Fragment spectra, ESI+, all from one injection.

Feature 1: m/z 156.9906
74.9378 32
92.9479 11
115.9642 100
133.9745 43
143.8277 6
Likely inorganic or metal-containing ion. RT = 11.7 min

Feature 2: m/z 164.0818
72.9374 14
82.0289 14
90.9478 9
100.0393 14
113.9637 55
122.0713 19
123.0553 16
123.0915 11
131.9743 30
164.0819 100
Tentative composition C8H10N3O+. RT = 11.7 min

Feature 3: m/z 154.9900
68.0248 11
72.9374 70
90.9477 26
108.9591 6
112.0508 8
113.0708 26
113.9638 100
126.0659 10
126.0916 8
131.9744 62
Likely inorganic or metal-containing ion. RT = 11.7 min

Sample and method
Organism or sample type: Homo sapiens
Acquired on: Q Exactive
Preparation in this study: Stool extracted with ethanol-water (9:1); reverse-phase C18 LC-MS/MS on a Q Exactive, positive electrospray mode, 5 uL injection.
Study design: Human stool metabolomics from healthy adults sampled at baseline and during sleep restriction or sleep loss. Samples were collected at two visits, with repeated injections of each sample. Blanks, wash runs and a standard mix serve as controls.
Sample: treatment: sleep restriction/sleep loss; time: visit 1; material: stool; method: C18 reverse phase, positive mode, Q Exactive; extract: ethanol-water (9:1)
Study: ONR Primary - Stool
Repository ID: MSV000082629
